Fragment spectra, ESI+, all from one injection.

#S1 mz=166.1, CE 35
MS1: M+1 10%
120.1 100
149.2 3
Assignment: Tentative composition C9H12NO2+. This scan alone may not settle the call. Observed at 14.8 min.

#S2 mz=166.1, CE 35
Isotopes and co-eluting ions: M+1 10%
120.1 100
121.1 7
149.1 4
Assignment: Tentative composition C9H12NO2+. Observed at 14.9 min.

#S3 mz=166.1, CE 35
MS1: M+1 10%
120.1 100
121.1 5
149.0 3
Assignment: Tentative composition C9H12NO2+. This scan alone may not settle the call. Observed at 14.9 min.

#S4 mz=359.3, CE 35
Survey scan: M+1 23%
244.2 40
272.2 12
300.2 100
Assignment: Tentative composition C21H35N4O+. This scan alone may not settle the call. Observed at 16.0 min.

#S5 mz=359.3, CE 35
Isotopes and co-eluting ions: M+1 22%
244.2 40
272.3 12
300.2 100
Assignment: Tentative composition C21H35N4O+. This scan alone may not settle the call. Observed at 16.0 min.

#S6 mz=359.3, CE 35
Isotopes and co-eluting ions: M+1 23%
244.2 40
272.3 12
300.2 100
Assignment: Tentative composition C21H35N4O+. This scan alone may not settle the call. Observed at 16.1 min.

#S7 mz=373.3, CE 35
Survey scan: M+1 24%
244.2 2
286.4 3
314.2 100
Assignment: Tentative composition C22H37N4O+. This scan alone may not settle the call. Observed at 17.3 min.

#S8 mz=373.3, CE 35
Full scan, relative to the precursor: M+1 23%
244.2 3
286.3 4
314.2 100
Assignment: Tentative composition C22H37N4O+. This scan alone may not settle the call. Observed at 17.3 min.

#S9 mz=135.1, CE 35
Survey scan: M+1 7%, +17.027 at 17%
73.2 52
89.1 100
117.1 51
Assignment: Tentative composition C6H15O3+. Observed at 17.4 min.

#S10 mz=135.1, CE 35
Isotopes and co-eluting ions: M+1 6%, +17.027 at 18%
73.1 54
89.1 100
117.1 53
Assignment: Tentative composition C6H15O3+. This scan alone may not settle the call. Observed at 17.5 min.

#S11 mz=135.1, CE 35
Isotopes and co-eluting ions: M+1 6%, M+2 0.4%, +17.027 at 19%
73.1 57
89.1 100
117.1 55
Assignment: Tentative composition C6H15O3+. Observed at 17.6 min.

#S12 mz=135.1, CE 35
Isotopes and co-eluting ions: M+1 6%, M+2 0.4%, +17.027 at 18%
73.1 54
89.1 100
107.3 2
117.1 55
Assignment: Tentative composition C6H15O3+. Observed at 17.6 min.

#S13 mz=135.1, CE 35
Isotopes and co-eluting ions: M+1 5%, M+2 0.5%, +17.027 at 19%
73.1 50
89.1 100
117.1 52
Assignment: Composition C6H15O3+; not identified further. This scan alone may not settle the call. Observed at 17.7 min.

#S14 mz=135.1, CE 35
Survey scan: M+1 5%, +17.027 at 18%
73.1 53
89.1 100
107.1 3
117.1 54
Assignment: Tentative composition C6H15O3+. This scan alone may not settle the call. Observed at 17.7 min.

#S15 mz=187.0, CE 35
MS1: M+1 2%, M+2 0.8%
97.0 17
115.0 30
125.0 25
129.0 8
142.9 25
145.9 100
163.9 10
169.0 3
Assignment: Reads as inorganic or metal-containing ion. Observed at 24.0 min.

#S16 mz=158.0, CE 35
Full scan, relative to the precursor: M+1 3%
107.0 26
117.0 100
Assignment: Reads as inorganic or metal-containing ion. This scan alone may not settle the call. Observed at 24.6 min.

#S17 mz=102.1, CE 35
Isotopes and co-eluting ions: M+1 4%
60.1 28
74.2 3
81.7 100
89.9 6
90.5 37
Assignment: Tentative composition C5H12NO+. This scan alone may not settle the call. Observed at 25.8 min.

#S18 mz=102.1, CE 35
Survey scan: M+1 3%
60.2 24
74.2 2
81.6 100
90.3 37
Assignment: Tentative composition C5H12NO+. This scan alone may not settle the call. Observed at 26.2 min.

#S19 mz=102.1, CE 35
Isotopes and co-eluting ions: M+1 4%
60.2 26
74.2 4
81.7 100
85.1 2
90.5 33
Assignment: Composition C5H12NO+; not identified further. This scan alone may not settle the call. Observed at 26.5 min.

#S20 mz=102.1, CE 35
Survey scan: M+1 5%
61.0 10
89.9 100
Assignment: Composition C5H12NO+; not identified further. This scan alone may not settle the call. Observed at 26.5 min.

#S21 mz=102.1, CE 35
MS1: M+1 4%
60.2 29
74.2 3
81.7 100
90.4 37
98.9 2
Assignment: Composition C5H12NO+; not identified further. This scan alone may not settle the call. Observed at 26.5 min.

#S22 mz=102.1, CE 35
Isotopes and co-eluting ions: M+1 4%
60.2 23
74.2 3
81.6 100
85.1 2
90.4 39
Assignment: Tentative composition C5H12NO+. This scan alone may not settle the call. Observed at 26.6 min.

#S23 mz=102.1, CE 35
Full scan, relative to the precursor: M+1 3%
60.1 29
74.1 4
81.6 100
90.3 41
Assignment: Tentative composition C5H12NO+. This scan alone may not settle the call. Observed at 26.6 min.

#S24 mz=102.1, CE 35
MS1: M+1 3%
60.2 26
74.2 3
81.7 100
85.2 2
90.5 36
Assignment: Tentative composition C5H12NO+. This scan alone may not settle the call. Observed at 26.7 min.

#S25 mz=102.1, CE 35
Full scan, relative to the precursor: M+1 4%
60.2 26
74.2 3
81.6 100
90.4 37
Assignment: Tentative composition C5H12NO+. This scan alone may not settle the call. Observed at 26.8 min.

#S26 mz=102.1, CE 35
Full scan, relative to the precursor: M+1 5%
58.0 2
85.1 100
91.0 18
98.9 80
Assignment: Tentative composition C5H12NO+. This scan alone may not settle the call. Observed at 26.8 min.

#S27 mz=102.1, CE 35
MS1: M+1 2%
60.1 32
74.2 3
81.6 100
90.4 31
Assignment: Tentative composition C5H12NO+. This scan alone may not settle the call. Observed at 26.9 min.

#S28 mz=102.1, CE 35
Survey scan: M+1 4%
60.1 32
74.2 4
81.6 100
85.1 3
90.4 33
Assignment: Composition C5H12NO+; not identified further. This scan alone may not settle the call. Observed at 27.3 min.

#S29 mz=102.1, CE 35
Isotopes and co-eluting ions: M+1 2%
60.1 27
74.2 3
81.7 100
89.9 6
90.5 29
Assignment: Composition C5H12NO+; not identified further. This scan alone may not settle the call. Observed at 27.4 min.

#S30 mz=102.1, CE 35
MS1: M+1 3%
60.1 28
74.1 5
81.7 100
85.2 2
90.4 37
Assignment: Composition C5H12NO+; not identified further. This scan alone may not settle the call. Observed at 27.4 min.

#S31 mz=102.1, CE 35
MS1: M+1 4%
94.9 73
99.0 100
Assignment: Composition C5H12NO+; not identified further. This scan alone may not settle the call. Observed at 27.5 min.

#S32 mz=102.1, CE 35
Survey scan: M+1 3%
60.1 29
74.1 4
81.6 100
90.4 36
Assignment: Composition C5H12NO+; not identified further. This scan alone may not settle the call. Observed at 27.5 min.

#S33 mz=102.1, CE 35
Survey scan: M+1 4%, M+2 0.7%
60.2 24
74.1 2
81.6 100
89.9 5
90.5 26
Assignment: Composition C5H12NO+; not identified further. This scan alone may not settle the call. Observed at 27.6 min.

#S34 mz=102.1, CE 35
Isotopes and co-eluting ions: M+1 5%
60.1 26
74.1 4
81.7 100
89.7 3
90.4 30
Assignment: Composition C5H12NO+; not identified further. This scan alone may not settle the call. Observed at 27.6 min.

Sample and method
Listed for the study as a whole: Physcomitrium patens, blank sample
MS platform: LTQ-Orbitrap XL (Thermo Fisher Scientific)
Sample metadata: strain: Gransden; tissue: gametophore; treatment: control; organism: Physcomitrium patens
Dataset: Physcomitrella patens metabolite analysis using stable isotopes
